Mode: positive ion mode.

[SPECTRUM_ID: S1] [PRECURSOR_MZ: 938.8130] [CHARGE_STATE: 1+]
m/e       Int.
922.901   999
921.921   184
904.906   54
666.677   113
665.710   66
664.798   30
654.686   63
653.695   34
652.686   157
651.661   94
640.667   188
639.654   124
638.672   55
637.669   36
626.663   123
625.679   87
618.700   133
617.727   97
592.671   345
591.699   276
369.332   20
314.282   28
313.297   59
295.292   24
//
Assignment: Tentative composition C60H108NO6+. RT 70.9 min.

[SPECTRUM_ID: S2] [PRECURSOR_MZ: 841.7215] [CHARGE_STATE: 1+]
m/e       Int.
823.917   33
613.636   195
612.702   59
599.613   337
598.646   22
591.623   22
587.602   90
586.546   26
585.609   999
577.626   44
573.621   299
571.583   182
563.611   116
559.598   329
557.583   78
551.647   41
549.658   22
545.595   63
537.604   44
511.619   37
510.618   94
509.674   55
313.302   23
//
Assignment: Composition C52H98NaO6+; not identified further. This scan alone may not settle the call. RT 70.9 min.

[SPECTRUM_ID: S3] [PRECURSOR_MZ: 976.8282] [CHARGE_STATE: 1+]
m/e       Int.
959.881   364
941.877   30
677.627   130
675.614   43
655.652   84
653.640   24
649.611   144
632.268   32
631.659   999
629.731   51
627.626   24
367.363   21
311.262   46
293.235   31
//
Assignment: Tentative composition C63H110NO6+. This scan alone may not settle the call. RT 70.9 min.

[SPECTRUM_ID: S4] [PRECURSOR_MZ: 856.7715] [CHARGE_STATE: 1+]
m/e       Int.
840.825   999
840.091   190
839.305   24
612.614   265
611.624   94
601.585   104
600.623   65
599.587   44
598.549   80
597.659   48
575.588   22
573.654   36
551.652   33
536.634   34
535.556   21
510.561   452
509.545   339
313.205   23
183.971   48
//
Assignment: Tentative composition C55H102NO5+. This scan alone may not settle the call. Much of the strong signal is not assigned to this ion. RT 71.0 min.

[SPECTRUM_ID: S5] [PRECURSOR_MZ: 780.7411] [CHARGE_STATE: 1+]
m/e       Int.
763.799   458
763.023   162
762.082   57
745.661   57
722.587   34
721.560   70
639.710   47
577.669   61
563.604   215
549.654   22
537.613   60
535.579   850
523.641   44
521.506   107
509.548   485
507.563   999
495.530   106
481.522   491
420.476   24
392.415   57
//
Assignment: Composition C49H98NO5+; not identified further. This scan alone may not settle the call. RT 71.0 min.

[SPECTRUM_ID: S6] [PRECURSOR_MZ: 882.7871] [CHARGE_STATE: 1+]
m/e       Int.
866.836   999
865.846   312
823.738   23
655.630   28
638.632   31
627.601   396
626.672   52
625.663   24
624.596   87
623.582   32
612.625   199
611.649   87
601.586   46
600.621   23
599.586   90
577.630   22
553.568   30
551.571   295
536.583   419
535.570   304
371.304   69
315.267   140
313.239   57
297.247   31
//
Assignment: Tentative composition C57H104NO5+. This scan alone may not settle the call. Much of the strong signal is not assigned to this ion. RT 71.0 min.

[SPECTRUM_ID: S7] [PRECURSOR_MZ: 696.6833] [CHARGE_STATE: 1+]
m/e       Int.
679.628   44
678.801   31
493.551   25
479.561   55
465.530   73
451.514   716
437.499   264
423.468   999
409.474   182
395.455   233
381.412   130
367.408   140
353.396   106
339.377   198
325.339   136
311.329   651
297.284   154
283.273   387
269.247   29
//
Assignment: Tentative composition C44H90NO4+. This scan alone may not settle the call. RT 71.0 min.

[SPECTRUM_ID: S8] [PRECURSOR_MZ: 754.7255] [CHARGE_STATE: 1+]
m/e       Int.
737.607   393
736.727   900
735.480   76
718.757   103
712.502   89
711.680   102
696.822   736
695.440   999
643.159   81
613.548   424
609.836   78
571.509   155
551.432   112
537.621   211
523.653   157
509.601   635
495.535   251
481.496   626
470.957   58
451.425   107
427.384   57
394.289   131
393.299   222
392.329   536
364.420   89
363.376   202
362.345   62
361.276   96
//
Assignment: Tentative composition C47H96NO5+. RT 71.0 min.

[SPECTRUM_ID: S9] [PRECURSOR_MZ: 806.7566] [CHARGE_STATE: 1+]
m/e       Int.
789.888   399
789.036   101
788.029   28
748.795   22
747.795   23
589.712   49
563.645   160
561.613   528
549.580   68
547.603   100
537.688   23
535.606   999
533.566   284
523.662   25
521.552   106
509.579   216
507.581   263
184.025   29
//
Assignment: Tentative composition C51H100NO5+. RT 71.1 min.

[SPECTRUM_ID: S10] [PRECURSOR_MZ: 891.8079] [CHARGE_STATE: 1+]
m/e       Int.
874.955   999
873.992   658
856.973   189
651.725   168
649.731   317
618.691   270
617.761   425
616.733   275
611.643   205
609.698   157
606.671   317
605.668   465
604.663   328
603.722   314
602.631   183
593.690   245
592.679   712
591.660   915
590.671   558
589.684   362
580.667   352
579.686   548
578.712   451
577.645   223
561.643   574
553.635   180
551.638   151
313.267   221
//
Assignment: Tentative composition C55H107N2O6+. Another ion of the same compound would help confirm this. RT 71.1 min.

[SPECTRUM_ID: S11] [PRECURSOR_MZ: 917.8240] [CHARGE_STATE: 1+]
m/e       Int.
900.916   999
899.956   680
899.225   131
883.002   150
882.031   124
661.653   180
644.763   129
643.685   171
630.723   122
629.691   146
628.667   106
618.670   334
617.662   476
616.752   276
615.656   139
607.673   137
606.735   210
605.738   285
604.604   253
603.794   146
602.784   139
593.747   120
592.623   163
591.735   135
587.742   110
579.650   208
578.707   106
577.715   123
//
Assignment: Tentative composition C57H109N2O6+. This scan alone may not settle the call. RT 71.1 min.

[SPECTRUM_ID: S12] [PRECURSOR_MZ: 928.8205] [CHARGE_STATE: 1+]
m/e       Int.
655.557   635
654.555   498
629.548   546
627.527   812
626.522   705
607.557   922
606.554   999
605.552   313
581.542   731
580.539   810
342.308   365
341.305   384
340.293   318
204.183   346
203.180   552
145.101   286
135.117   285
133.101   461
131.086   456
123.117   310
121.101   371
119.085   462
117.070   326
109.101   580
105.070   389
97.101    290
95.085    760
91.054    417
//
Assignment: Composition C59H108NO6+; not identified further. Likely class: Glycerolipids. What was isolated is the M+2 isotope of that ion. Estimated probability 0.96. RT 71.2 min.

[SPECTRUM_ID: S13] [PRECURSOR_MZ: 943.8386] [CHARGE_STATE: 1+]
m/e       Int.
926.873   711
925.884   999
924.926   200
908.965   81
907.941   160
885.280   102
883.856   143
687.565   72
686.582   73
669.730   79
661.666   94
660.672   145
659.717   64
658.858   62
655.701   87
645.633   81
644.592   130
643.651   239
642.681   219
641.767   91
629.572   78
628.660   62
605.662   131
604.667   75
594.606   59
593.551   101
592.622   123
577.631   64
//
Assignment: Tentative composition C59H111N2O6+. Another ion of the same compound would help confirm this. RT 71.3 min.

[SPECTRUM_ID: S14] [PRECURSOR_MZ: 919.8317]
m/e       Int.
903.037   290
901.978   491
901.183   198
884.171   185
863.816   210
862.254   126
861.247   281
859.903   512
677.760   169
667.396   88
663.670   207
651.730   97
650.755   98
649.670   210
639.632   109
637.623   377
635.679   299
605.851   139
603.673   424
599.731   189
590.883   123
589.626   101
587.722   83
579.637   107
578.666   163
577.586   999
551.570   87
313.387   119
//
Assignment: Tentative composition C57H109N2O6+. What was isolated is the M+2 isotope of that ion. RT 71.3 min.

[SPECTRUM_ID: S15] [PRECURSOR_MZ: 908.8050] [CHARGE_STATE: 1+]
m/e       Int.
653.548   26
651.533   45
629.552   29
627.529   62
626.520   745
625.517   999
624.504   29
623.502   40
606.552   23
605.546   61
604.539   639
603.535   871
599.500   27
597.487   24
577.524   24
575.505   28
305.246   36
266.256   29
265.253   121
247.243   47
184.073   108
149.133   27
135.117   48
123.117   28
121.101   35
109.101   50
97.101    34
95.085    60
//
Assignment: Tentative composition C59H106NO5+. Another ion of the same compound would help confirm this. Estimated probability 0.76. RT 71.3 min.
Peak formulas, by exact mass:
m/z 651.533 C43H71O4+
m/z 625.517 C41H69O4+
m/z 603.535 C39H71O4+
m/z 265.253 C18H33O+
m/z 247.243 C18H31+
m/z 184.073 C9H12O4+•
m/z 135.117 C10H15+
m/z 109.101 C8H13+
m/z 95.085 C7H11+

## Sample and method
Sample origin: Homo sapiens
Acquired on: LTQ Orbitrap Velos
Sample: treatment: MERS-CoV delta4b mutant infection; time: 3 hours; material: Calu-3 2B4 cells; method: lipidomics, positive mode
Title: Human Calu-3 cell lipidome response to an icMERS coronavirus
